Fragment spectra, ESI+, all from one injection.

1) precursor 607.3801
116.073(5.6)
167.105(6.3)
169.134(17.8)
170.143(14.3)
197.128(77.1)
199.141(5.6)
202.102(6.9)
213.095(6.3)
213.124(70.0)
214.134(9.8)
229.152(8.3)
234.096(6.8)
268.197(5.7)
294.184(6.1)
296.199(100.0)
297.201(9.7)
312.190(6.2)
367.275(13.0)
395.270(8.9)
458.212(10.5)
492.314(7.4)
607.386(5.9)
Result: [M+H]+ of C30H50N6O7; a weak lead is CC(C)C(NC(=O)C1CCCN1)C(=O)NC(C(=O)NC(C(=O)N1CCCC1C(=O)N1CCCC1C(=O)O)C(C)C)C(C)C or something close to it. Likely class: Polypeptides. tR 3.0 min.
Structure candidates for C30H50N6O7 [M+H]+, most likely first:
0.59 CC(C)C(NC(=O)C1CCCN1)C(=O)NC(C(=O)NC(C(=O)N1CCCC1C(=O)N1CCCC1C(=O)O)C(C)C)C(C)C
0.04 CC(C)C(N)C(=O)N1CCCC1C(=O)NC(C(=O)NC(C(=O)N1CCCC1C(=O)N1CCCC1C(=O)O)C(C)C)C(C)C (in silico)
0.37 something else
Fragment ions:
607.386 = C30H51N6O7+ precursor
492.314 = C25H42N5O5+ (loss of C5H9NO2)
395.270 = C25H35N2O2+
367.275 = C24H35N2O+
296.199 = C20H26NO+
294.184 = C20H24NO+
268.197 = C9H26N5O4+
234.096 = C9H16NO6+
214.134 = C13H16N3+
213.124 = C10H17N2O3+
197.128 = C10H17N2O2+
169.134 = C9H17N2O+
167.105 = C6H11N6+

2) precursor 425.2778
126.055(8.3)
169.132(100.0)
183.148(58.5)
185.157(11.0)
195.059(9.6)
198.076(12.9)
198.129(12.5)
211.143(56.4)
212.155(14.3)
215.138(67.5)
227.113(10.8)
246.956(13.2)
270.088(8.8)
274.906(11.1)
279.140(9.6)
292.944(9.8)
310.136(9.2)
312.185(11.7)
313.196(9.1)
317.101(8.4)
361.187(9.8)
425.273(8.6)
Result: Likely formula C21H36N4O5 ([M+H]+, ion C21H37N4O5+). A better scan would help confirm this. tR 3.0 min.
Structure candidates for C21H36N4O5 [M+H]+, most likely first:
0.13 CC(C)CC(N)C(=O)N1CCCC1C(=O)NC(C(=O)N1CCCC1C(=O)O)C(C)C (in silico)
0.04 CCC(C)C(N)C(=O)N1CCCC1C(=O)NC(C(=O)N1CCCC1C(=O)O)C(C)C (in silico)
0.83 something else
Fragment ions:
425.273 = C21H37N4O5+ precursor
227.113 = C9H15N4O3+ (loss of C12H22O2)
215.138 = C10H19N2O3+
211.143 = C11H19N2O2+
198.129 = C14H16N+
198.076 = C9H12NO4+
183.148 = C10H19N2O+
169.132 = C9H17N2O+
126.055 = C6H8NO2+

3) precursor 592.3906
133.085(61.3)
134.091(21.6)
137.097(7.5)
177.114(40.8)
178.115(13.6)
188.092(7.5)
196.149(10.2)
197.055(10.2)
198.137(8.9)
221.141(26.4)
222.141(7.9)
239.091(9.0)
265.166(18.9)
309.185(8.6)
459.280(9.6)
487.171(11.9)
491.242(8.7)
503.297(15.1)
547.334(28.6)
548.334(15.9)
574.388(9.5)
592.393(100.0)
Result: Neutral losses: C2H7N to 547.334. By mass alone: 137.097 C9H13O+. tR 3.2 min.

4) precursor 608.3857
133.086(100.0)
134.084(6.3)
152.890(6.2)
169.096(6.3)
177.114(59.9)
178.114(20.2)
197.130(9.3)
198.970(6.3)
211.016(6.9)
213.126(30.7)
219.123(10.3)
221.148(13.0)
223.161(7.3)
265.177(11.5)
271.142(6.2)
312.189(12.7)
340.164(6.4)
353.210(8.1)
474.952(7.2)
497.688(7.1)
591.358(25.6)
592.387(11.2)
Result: Best ion formula, uncertain: C26H58NO14+. tR 3.2 min.
Fragment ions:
591.358 = C26H55O14+ (loss of NH3)
219.123 = C10H19O5+
213.126 = C15H17O+
133.086 = C6H13O3+

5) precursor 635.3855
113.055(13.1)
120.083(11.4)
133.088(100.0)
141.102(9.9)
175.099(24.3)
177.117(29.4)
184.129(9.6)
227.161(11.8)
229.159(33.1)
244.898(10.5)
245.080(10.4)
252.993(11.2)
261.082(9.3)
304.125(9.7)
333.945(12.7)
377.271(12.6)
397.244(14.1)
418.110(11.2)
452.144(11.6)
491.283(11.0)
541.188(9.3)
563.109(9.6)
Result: Best ion formula, uncertain: C28H59O15+. This ion alone may not settle the call. Much of the strong signal is not assigned to this ion. tR 3.3 min.

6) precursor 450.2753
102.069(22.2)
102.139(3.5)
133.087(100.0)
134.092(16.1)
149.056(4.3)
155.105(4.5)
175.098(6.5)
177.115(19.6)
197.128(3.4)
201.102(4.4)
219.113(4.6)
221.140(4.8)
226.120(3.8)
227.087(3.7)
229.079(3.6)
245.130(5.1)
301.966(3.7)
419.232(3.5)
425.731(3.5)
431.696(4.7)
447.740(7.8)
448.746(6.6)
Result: Formula candidates: C27H36N3O3+ (65% of fragment height). tR 3.6 min.

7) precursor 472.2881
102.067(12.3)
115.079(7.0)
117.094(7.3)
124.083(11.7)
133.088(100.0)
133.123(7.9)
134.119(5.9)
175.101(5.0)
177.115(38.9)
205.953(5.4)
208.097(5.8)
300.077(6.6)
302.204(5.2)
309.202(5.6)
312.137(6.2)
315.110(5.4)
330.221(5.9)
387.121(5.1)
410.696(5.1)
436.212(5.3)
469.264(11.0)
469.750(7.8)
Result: By mass alone: 134.119 C6H16NO2+, 133.123 C7H17O2+. tR 3.7 min.

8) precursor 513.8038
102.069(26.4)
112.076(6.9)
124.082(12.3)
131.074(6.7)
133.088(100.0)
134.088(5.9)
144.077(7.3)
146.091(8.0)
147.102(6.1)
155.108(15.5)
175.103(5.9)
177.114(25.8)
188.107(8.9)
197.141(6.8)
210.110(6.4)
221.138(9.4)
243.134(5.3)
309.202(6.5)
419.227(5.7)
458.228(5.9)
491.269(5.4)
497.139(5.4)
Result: By mass alone: 155.108 C9H15O2+, 146.091 C5H12N3O2+. tR 3.7 min.

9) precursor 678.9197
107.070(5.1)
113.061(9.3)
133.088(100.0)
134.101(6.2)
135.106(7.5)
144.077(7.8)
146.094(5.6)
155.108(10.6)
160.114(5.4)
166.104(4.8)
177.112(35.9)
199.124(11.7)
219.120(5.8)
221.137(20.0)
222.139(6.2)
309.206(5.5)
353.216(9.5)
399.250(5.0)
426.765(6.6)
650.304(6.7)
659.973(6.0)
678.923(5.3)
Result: By mass alone: 155.108 C9H15O2+, 113.061 C6H9O2+, 107.070 C4H11O3+. tR 4.0 min.

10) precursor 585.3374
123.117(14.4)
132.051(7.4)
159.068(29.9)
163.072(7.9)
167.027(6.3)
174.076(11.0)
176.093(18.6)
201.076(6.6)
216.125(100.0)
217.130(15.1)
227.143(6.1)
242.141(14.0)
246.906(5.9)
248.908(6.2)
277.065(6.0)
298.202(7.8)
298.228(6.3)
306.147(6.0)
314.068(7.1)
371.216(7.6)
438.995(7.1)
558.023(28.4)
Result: By mass alone: 123.117 C9H15+. tR 4.9 min.

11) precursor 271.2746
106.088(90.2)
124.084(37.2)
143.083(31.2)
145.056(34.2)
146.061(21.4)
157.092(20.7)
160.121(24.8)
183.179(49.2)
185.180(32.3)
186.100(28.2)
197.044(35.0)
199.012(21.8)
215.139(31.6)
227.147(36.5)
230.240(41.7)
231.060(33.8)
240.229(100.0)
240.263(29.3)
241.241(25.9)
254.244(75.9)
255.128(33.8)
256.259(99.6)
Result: Ion formula C16H35N2O+; adduct and structure open. A better scan would help confirm this. Much of the strong signal is not assigned to this ion. tR 4.9 min.

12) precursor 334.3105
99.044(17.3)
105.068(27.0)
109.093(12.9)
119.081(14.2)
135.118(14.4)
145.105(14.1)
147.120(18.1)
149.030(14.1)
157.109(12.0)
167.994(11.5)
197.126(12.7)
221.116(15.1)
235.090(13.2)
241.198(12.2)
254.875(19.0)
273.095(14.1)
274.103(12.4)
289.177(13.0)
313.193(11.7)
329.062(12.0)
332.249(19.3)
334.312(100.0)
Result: By mass alone: 135.118 C10H15+, 119.081 C4H11N2O2+. tR 5.0 min.

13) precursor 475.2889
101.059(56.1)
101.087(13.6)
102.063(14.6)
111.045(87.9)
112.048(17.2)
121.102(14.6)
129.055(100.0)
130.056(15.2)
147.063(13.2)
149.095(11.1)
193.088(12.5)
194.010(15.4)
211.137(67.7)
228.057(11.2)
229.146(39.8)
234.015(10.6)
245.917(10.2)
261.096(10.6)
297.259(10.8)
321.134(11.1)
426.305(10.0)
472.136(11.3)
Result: Best ion formula, uncertain: C24H43O9+. tR 5.2 min.
Structure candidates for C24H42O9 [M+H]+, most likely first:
0.38 CCCCOC(=O)CCCCC(=O)OCCOCCOC(=O)CCCCC(=O)OCCCC
0.62 something else
Fragment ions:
297.259 = C22H33+ (loss of C2H10O9)
261.096 = C11H17O7+
149.095 = C10H13O+
129.055 = C6H9O3+
121.102 = C9H13+
111.045 = C6H7O2+
101.059 = C5H9O2+

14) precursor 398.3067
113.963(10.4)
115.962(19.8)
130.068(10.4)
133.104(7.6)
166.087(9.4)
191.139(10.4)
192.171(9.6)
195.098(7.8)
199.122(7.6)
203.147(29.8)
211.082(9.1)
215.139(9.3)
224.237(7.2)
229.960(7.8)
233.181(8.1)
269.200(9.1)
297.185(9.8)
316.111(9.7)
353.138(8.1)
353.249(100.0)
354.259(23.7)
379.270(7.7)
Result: Neutral losses: C2H7N to 353.249. tR 5.3 min.

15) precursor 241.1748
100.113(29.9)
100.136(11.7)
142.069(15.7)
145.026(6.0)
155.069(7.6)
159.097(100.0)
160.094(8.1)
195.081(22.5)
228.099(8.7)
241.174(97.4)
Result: Best ion formula, uncertain: C13H25N2S+. tR 5.4 min.

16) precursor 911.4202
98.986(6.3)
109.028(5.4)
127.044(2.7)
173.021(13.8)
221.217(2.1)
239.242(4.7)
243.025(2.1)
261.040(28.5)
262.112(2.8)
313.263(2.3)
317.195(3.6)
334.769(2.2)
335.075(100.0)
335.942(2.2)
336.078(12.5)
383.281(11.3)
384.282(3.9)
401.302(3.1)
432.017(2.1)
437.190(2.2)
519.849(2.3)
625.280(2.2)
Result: Best ion formula, uncertain: C38H72O22P+. tR 5.4 min.
Structure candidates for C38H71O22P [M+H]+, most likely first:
0.44 LPIM2(17:0/0:0), CCCCCCCCCCCCCCCCC(=O)OCC(O)COP(=O)(O)OC1C(OC2OC(CO)C(O)C(O)C2O)C(O)C(O)C(O)C1OC1OC(CO)C(O)C(O)C1O
0.56 something else
Fragment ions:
383.281 = C22H39O5+
261.040 = C13H9O6+
173.021 = C3H10O6P+
109.028 = C6H5O2+

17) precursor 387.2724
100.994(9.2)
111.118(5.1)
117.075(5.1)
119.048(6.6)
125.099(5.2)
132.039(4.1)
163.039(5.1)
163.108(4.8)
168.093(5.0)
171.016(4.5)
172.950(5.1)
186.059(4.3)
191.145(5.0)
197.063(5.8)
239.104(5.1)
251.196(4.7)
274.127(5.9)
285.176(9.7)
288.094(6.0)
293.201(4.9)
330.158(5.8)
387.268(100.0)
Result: By mass alone: 111.118 C8H15+. tR 5.5 min.

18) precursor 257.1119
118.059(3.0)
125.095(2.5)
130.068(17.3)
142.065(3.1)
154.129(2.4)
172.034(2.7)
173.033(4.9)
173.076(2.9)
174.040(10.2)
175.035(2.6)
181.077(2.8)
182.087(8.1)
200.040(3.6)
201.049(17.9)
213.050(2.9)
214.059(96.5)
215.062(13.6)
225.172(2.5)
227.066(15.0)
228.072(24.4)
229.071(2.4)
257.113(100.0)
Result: Formula candidates: C11H17N2O5+ (61% of fragment height). Neutral losses: C4H8 to 201.049. tR 5.6 min.

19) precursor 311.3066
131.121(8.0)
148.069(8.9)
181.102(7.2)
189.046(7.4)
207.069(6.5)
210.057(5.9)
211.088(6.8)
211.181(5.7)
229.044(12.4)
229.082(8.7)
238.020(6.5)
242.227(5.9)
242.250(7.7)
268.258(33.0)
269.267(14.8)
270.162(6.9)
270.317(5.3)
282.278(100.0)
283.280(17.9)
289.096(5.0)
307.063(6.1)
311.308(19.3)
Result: Likely formula C19H38N2O ([M+H]+, ion C19H39N2O+). A better scan would help confirm this. tR 5.7 min.
Fragment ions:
311.308 = C19H39N2O+ precursor
282.278 = C18H36NO+ (loss of CH3N)
211.181 = C12H23N2O+ (loss of C7H16)

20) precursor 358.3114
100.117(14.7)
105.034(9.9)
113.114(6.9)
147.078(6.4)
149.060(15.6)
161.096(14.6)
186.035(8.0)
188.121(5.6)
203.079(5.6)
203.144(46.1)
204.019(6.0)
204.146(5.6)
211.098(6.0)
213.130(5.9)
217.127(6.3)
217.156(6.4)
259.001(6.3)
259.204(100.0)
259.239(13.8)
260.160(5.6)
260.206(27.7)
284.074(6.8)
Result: Formula candidates: C24H40NO+ (38% of fragment height). tR 5.7 min.

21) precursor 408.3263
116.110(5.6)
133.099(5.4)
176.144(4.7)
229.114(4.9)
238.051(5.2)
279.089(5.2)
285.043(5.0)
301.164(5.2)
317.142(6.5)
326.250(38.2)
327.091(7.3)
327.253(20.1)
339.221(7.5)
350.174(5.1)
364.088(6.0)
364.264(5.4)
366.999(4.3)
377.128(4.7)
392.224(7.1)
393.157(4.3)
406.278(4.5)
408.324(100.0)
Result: Formula candidates: C28H42NO+ (29% of fragment height). tR 5.7 min.

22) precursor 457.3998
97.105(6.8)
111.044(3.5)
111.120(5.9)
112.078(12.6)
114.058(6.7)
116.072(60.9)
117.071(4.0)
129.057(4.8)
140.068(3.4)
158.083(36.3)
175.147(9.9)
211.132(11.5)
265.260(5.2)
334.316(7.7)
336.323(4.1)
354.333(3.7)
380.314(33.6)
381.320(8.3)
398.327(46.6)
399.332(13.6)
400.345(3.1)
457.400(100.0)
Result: Neutral losses: C3H9N to 398.327. By mass alone: 117.071 C9H9+. tR 6.0 min.

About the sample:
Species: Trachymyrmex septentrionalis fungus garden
Mass spectrometer: maXis
Preparation in this study: Fungus gardens extracted with dichloromethane:methanol 2:1; UltiMate 3000 UPLC, Kinetex C18 1.7 um 50x2.1 mm column, maXis Q-TOF, ESI positive.
Material: fungus garden
Extract: dichloromethane-methanol 2:1
Method: reverse phase C18, ESI positive, maXis Q-TOF
Latitude and longitude as deposited: 34.68 N, 78.60 W
Project: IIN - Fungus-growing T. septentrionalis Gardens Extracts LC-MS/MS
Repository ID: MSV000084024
